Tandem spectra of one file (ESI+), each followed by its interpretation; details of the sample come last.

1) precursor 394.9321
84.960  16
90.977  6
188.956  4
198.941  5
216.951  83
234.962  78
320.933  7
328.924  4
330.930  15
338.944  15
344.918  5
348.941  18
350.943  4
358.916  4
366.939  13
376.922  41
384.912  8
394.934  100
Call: Likely inorganic or metal-containing ion. Estimated probability 0.80. RT = 0.6 min

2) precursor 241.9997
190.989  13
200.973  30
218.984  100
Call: Likely inorganic or metal-containing ion. Estimated probability 0.80. RT = 0.6 min

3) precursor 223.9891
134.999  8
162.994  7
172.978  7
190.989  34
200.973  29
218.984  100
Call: Likely metal adduct ion. Estimated probability 0.58. RT = 0.6 min

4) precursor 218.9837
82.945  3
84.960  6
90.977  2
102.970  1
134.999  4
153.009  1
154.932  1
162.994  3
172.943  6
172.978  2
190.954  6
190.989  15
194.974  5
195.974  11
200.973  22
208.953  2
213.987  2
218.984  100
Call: Likely inorganic or metal-containing ion. Estimated probability 0.80. RT = 0.6 min

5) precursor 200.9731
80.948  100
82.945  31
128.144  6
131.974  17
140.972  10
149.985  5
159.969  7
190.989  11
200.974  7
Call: Likely inorganic or metal-containing ion. Estimated probability 0.80. RT = 0.6 min

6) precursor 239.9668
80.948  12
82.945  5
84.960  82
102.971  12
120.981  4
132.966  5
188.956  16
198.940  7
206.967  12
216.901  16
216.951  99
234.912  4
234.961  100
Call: Likely inorganic or metal-containing ion. Estimated probability 0.80. RT = 0.6 min

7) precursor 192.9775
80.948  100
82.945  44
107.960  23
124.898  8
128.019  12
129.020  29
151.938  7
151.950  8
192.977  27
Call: Probably not a sample metabolite as such: calcium adduct ion, CaC3H4N3O3Na+. This scan alone may not settle the call. Estimated probability 0.74. RT = 0.6 min

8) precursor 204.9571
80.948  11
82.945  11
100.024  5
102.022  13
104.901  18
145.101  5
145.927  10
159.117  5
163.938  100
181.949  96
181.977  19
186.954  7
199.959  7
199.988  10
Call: Likely inorganic or metal-containing ion. This scan alone may not settle the call. Estimated probability 0.78. RT = 0.6 min

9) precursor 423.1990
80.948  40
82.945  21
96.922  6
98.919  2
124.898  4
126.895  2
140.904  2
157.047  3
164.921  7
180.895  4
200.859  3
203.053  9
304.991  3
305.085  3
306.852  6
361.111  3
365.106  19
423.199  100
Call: Tentative composition C20H32NaO8+. RT = 0.6 min

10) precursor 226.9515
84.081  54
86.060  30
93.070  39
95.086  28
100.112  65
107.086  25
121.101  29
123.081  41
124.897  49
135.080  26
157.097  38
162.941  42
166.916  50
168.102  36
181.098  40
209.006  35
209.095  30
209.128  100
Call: Probably not a sample metabolite as such: salt cluster ion, C3H3O6Na4+. This scan alone may not settle the call. Estimated probability 0.95. RT = 0.6 min

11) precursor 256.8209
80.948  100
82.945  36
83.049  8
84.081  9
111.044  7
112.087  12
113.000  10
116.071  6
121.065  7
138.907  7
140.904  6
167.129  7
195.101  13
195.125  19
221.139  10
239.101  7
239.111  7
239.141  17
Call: Likely inorganic or metal-containing ion. This scan alone may not settle the call. Estimated probability 0.78. RT = 0.7 min

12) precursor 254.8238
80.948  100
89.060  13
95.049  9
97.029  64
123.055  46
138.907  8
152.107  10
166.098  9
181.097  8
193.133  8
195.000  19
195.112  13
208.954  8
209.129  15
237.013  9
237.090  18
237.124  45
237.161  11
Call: Likely inorganic or metal-containing ion. This scan alone may not settle the call. Estimated probability 0.78. RT = 0.7 min

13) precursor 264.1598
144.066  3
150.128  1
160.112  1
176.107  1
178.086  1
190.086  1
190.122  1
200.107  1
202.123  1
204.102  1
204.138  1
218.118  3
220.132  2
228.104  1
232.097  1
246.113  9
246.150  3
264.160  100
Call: Ion formula C15H22NO3+; adduct and structure open. Estimated probability 0.95. RT = 0.7 min.
Peak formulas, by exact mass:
264.160 = C15H22NO3+ (precursor)
246.150 = C15H20NO2+ (H2O lost)
218.118 = C13H16NO2+ (C2H6O lost)
204.138 = C13H18NO+ (C2H4O2 lost)
204.102 = C12H14NO2+ (C3H8O lost)
202.123 = C13H16NO+ (C2H6O2 lost)
200.107 = C13H14NO+ (C2H8O2 lost)
190.122 = C12H16NO+ (C3H6O2 lost)
190.086 = C11H12NO2+ (C4H10O lost)
178.086 = C10H12NO2+ (C5H10O lost)
176.107 = C11H14NO+ (C4H8O2 lost)
160.112 = C11H14N+
150.128 = C10H16N+
144.066 = C6H10NO3+

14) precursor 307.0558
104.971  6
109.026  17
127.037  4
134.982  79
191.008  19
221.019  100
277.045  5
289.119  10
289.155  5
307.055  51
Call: Likely formula C9H17O8P ([M+Na]+, ion C9H17NaO8P+). Estimated probability 0.82. RT = 0.7 min.
Peak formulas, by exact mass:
307.055 = C9H17NaO8P+ (precursor)
277.045 = C8H15NaO7P+ (CH2O lost)
221.019 = C5H11NaO6P+ (C4H6O2 lost)
191.008 = C4H9NaO5P+
134.982 = CH5NaO4P+
127.037 = C4H8NaO3+
109.026 = C4H6NaO2+
104.971 = H3NaO3P+

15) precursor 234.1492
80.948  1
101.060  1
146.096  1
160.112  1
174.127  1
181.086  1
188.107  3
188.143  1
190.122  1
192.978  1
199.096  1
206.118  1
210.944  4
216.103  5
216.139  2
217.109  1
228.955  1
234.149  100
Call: Ion formula C14H20NO2+; adduct and structure open. This scan alone may not settle the call. RT = 0.7 min

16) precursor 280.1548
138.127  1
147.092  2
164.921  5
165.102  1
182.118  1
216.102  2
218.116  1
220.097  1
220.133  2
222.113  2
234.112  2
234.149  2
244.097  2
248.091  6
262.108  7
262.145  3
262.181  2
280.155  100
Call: Ion formula C15H22NO4+; adduct and structure open. This scan alone may not settle the call. RT = 0.7 min

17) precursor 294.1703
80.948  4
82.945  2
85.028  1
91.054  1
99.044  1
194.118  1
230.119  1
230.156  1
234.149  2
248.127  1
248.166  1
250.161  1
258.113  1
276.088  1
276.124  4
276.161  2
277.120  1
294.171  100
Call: Ion formula C16H24NO4+; adduct and structure open. This scan alone may not settle the call. RT = 0.7 min

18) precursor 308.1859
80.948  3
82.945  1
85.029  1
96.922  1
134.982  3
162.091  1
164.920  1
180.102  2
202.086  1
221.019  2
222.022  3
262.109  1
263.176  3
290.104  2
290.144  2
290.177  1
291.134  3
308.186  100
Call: Ion formula C17H26NO4+; adduct and structure open. This scan alone may not settle the call. RT = 0.7 min

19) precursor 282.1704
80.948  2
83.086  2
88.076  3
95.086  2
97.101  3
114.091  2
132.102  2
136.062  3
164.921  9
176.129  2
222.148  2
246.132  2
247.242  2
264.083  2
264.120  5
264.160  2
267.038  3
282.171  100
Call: Ion formula C15H24NO4+; adduct and structure open. This scan alone may not settle the call. RT = 0.7 min

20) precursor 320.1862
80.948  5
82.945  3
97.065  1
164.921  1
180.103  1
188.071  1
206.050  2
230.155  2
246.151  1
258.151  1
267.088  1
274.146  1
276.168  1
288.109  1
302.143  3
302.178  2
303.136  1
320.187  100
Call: Tentative composition C18H26NO4+. This scan alone may not settle the call. RT = 0.8 min

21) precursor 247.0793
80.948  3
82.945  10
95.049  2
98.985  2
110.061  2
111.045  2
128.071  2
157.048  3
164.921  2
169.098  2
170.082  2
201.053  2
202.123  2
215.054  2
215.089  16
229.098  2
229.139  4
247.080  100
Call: Tentative composition C8H16NaO7+. RT = 0.8 min

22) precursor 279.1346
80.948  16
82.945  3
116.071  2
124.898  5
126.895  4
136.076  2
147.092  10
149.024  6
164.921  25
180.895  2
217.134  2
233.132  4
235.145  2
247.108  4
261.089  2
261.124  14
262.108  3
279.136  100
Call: Ion formula C14H19N2O4+; adduct and structure open. This scan alone may not settle the call. RT = 0.8 min

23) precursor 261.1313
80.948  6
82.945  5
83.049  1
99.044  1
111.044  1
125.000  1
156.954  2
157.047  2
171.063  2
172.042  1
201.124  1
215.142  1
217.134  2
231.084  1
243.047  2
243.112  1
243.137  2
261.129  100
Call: Fragments with one fitting formula: 99.044 C5H7O2+, 83.049 C5H7O+. No formula scored well. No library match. RT = 0.8 min

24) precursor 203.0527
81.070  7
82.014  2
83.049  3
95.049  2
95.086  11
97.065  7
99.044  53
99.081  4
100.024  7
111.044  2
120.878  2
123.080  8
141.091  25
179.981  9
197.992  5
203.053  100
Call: Tentative composition C6H12NaO6+. Estimated probability 0.65. RT = 0.8 min.
Peak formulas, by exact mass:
203.053 = C6H12NaO6+ (precursor)
111.044 = C6H7O2+ (H5NaO4 lost)
99.044 = C5H7O2+
95.049 = C6H7O+
83.049 = C5H7O+

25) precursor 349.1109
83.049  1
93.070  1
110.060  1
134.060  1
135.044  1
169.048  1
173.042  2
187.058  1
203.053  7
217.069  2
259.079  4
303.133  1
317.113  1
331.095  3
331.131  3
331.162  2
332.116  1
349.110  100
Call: Likely formula C12H22O10 ([M+Na]+, ion C12H22NaO10+). Estimated probability 0.85. RT = 0.8 min.
Peak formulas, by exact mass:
349.110 = C12H22NaO10+ (precursor)
259.079 = C9H16NaO7+ (C3H6O3 lost)
217.069 = C7H14NaO6+
203.053 = C6H12NaO6+
187.058 = C6H12NaO5+
173.042 = C5H10NaO5+
169.048 = C6H10NaO4+
135.044 = C8H7O2+
93.070 = C7H9+
83.049 = C5H7O+

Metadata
Source given for the study: environmental samples
MS platform: Q Exactive
Study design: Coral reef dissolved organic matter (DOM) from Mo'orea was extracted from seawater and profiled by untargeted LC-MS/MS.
Method: Q Exactive LC-MS/MS, PPL extract
Material: seawater DOM (PPL extract)
Setting: coral reef, Mo'orea
Dataset: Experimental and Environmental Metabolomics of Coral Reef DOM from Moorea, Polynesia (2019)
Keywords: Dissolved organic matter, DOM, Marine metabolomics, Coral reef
